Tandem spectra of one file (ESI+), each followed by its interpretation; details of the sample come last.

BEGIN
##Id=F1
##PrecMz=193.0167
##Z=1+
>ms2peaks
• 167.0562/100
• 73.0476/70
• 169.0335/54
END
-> Likely siloxane background ion. RT 5 s.

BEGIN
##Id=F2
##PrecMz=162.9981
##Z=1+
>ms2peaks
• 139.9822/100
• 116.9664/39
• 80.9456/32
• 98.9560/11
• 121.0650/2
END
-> Likely inorganic or metal-containing ion. RT 20 s.

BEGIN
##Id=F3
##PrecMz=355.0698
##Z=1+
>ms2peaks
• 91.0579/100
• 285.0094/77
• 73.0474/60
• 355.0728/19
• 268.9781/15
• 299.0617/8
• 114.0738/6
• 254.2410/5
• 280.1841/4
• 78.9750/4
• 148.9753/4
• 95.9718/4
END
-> Likely siloxane background ion. RT 16 s.

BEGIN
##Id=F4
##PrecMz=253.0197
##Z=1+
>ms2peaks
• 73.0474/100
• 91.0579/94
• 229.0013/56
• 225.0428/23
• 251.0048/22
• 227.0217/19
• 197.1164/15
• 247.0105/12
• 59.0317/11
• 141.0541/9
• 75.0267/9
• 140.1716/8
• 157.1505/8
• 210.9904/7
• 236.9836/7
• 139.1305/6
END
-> Likely iron adduct ion: FeC7H17O4S+. RT 5 s.

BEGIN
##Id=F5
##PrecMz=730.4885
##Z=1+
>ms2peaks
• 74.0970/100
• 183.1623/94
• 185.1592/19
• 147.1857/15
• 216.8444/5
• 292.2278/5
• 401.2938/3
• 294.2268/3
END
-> Formula candidates: C42H68NO9+ (63% of fragment height). Top candidate: [M+H]+ of C42H67NO9. Under C42H68NO9+: fragment formulas: 292.2278 C18H30NO2+, 74.0970 C4H12N+. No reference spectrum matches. RT 20 s.

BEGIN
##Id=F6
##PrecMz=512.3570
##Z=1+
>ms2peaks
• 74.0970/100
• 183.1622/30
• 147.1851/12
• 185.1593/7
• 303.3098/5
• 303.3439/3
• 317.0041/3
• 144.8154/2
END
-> Low-mass fragments fit 74.0970 C4H12N+. Formula candidates: C28H50NO7+ (54% of fragment height). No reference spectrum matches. RT 21 s.

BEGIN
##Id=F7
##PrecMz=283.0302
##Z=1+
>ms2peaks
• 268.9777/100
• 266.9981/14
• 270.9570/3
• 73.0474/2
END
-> Likely inorganic or metal-containing ion. RT 14 s.

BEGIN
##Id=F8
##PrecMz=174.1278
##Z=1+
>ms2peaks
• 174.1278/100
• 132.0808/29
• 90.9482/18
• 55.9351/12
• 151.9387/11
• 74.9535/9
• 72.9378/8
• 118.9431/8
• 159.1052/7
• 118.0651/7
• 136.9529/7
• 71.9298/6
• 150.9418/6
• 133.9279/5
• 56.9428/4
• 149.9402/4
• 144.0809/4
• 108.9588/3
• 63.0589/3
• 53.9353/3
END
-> Losses from the precursor: C3H6 to 132.0808, C4H8 to 118.0651. Likely formula C12H15N ([M+H]+, ion C12H16N+). RT 19 s.

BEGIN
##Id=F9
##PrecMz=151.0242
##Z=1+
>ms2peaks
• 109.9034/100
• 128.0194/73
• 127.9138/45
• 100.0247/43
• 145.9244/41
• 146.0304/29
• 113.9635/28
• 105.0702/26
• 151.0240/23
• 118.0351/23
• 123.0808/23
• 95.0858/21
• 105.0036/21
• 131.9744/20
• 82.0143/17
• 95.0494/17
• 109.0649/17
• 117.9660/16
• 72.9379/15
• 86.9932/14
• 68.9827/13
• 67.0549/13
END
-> No confident formula. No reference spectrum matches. RT 18 s.

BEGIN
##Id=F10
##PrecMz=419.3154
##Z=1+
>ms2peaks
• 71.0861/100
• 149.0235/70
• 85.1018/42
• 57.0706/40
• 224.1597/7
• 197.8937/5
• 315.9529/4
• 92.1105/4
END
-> Fragment formulas: 149.0235 C8H5O3+, 71.0861 C5H11+. Likely formula C26H42O4 ([M+H]+, ion C26H43O4+). Class: Benzene and substituted derivatives. RT 15 s.
Structure candidates for C26H42O4 [M+H]+, most likely first: 0.30 Diisononyl phthalate, CC(C)CCCCCCOC(=O)c1ccccc1C(=O)OCCCCCCC(C)C; 0.05 Bis(3,5,5-trimethylhexyl) phthalate, CC(CCOC(=O)c1ccccc1C(=O)OCCC(C)CC(C)(C)C)CC(C)(C)C; 0.03 bis(2,4-dimethylheptyl) benzene-1,2-dicarboxylate, CCCC(C)CC(C)COC(=O)c1ccccc1C(=O)OCC(C)CC(C)CCC; 0.62 something else

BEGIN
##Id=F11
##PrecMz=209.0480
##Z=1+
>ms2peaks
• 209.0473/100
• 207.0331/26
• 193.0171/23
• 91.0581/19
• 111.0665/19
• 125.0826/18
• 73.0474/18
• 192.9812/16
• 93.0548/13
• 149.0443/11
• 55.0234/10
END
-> Likely metal adduct ion. RT 9 s.

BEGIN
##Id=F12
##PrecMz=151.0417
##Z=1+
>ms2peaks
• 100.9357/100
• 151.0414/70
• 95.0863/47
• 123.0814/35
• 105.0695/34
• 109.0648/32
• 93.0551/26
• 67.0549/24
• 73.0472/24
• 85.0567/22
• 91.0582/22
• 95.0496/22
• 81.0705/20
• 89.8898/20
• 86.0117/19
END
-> Low-mass fragments fit 93.0551 C3H9O3+. No confident formula. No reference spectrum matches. RT 7 s.

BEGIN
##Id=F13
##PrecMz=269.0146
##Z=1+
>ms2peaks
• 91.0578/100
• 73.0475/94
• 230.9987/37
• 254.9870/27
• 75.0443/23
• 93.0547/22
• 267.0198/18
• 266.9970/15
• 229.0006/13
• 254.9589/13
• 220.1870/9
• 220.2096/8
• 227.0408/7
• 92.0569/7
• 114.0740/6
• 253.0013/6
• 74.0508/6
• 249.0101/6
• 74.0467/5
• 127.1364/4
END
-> No confident formula. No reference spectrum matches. RT 8 s.

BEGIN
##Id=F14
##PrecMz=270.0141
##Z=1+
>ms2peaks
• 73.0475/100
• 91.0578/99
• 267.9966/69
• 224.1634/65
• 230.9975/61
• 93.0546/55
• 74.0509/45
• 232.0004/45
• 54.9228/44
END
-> Likely magnesium adduct ion: MgC14H7O3Na+. RT 14 s.

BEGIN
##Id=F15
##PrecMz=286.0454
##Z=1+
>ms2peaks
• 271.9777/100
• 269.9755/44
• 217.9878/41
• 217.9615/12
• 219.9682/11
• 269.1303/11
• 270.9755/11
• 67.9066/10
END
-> Likely inorganic or metal-containing ion. RT 9 s.

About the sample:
Source given for the study: environmental samples
Mass spectrometer: Q Exactive HF
Preparation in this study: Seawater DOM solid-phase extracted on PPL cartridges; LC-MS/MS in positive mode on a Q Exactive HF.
Sample: method: LC-MS/MS positive mode, Q Exactive HF; material: seawater dissolved organic matter; extract: PPL solid-phase extraction; setting: incubation experiment E3
Study: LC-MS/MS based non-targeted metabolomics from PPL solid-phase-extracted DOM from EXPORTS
